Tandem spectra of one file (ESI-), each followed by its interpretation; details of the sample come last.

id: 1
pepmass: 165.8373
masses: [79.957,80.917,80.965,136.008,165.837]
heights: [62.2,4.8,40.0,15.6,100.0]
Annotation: Reads as inorganic or metal-containing ion. The spectrum may be mixed. RT 131 s. CE 40.

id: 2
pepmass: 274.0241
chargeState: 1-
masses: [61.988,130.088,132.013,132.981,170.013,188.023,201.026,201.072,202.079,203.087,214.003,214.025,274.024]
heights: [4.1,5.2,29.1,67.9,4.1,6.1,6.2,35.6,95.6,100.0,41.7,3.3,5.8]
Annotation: Losses from the precursor: C2H4O2 to 214.003. No confident formula. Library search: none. RT 133 s. CE 40.

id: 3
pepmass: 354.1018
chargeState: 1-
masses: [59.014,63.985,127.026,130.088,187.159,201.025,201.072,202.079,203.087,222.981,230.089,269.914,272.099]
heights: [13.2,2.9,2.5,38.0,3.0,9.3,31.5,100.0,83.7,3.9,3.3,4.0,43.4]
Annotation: By mass alone: 130.088 C6H12NO2-, 59.014 C2H3O2-. No confident formula. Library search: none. RT 128 s. CE 40.

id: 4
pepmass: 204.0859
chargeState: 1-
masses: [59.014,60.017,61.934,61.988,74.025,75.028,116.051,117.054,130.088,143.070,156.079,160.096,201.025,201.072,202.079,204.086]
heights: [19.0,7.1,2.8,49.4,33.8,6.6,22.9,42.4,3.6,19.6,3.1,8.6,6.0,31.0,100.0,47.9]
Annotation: By mass alone: 116.051 C8H6N-, 74.025 C2H4NO2-, 59.014 C2H3O2-. Often a marker: 74.025 (glycinate); isomers are possible. No confident formula. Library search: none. RT 136 s. CE 40.

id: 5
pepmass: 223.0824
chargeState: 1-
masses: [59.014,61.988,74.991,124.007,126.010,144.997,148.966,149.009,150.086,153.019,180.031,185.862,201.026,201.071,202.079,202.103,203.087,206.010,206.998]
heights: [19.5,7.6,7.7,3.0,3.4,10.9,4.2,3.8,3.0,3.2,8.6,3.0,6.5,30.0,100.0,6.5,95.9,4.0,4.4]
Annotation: Ion formula probably C8H15O7-. This ion alone may not settle the call. Much of the strong signal is not assigned to this ion. The spectrum may be mixed. RT 129 s. CE 40.

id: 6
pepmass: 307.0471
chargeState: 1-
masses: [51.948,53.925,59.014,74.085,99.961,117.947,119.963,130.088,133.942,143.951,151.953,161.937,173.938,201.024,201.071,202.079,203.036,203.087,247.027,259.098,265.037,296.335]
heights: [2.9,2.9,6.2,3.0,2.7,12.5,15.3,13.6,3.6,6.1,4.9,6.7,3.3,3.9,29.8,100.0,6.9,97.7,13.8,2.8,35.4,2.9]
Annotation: Losses from the precursor: C2H2O to 265.037. By mass alone: 130.088 C6H12NO2-, 59.014 C2H3O2-. No confident formula. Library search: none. RT 126 s. CE 40.

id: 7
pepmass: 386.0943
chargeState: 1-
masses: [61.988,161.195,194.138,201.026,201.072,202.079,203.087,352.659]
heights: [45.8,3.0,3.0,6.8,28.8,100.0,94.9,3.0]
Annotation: Losses from the precursor: C12H20O10 to 61.988. Formula candidates: C15H21N3O5PS- 0.16. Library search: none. RT 132 s. CE 40.

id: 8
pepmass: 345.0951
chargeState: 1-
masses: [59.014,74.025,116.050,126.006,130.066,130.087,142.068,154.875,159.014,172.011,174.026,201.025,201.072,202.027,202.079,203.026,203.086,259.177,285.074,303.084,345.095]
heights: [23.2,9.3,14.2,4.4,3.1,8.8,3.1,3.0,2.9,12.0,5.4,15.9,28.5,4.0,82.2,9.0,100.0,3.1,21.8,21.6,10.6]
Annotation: Losses from the precursor: C2H2O to 303.084, C2H4O2 to 285.074. By mass alone: 130.087 C6H12NO2-, 116.050 C8H6N-, 74.025 C2H4NO2-, 59.014 C2H3O2-. Formula candidates: C14H21N2O4S2- 0.36. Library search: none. RT 138 s. CE 40.

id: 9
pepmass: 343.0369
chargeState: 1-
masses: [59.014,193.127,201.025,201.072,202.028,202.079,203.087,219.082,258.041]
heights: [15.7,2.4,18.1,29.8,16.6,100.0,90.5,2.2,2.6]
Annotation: By mass alone: 59.014 C2H3O2-. Formula candidates: C17H12O6P- 0.12. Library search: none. RT 140 s. CE 30.

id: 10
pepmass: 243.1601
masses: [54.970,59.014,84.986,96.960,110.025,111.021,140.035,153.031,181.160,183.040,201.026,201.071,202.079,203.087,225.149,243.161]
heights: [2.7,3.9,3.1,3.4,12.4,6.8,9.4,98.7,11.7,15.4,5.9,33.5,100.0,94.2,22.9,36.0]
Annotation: Ion formula probably C13H23O4-. Much of the strong signal is not assigned to this ion. The spectrum may be mixed. RT 129 s. CE 40.

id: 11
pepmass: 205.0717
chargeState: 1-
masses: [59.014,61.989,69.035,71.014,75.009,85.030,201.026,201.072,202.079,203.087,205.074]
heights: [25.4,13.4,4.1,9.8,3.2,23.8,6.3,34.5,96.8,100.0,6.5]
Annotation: Losses from the precursor: C6H10O4 to 59.014. By mass alone: 85.030 C4H5O2-, 71.014 C3H3O2-, 59.014 C2H3O2-. No confident formula. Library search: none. RT 134 s. CE 40.

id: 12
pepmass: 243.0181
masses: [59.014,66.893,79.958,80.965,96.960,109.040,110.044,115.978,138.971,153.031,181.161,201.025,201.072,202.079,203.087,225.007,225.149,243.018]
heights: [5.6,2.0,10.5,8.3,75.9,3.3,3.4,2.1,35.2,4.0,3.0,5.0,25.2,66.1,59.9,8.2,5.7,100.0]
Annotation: Likely formula C6H12O8S ([M-H]-, ion C6H11O8S-). RT 132 s. CE 40.

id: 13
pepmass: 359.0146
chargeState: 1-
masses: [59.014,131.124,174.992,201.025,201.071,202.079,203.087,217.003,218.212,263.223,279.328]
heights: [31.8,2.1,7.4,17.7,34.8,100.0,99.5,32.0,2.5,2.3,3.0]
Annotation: By mass alone: 59.014 C2H3O2-. Formula candidates: C18H12ClO4S- 0.14. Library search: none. RT 140 s. CE 40.

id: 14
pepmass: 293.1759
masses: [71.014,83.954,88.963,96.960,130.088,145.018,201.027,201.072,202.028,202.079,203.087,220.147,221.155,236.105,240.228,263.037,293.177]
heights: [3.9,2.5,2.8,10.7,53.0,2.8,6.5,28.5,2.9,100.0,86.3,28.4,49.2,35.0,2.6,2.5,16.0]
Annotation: Ion formula probably C17H25O4-. Much of the strong signal is not assigned to this ion. The spectrum may be mixed. RT 127 s. CE 40.

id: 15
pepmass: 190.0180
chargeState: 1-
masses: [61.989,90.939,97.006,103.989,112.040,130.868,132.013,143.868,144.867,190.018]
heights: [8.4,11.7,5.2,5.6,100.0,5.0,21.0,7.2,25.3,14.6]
assignment: [null,null,null,null,"C5H6NO2- (loss of CH2O2S)",null,"C4H6NO2S- (loss of C2H2O2)",null,null,"C6H8NO4S- (precursor)"]
Annotation: Ion formula probably C6H8NO4S-. RT 133 s. CE 40.

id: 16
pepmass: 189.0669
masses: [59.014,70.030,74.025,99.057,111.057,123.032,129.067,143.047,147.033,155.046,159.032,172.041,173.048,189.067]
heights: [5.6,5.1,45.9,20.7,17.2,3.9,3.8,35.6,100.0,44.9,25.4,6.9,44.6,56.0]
assignment: ["C2H3O2-","C3H4NO-","C2H4NO2-",null,null,null,null,null,"C8H5NO2-•",null,"C9H5NO2-•","C10H6NO2- (loss of NH3)","C10H7NO2-•","C10H9N2O2- (precursor)"]
Annotation: Ion formula probably C10H9N2O2-. The spectrum may be mixed. RT 131 s. CE 40.

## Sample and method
Instrument: Thermo Orbitrap Exploris 120
Run type: pooled QC
Run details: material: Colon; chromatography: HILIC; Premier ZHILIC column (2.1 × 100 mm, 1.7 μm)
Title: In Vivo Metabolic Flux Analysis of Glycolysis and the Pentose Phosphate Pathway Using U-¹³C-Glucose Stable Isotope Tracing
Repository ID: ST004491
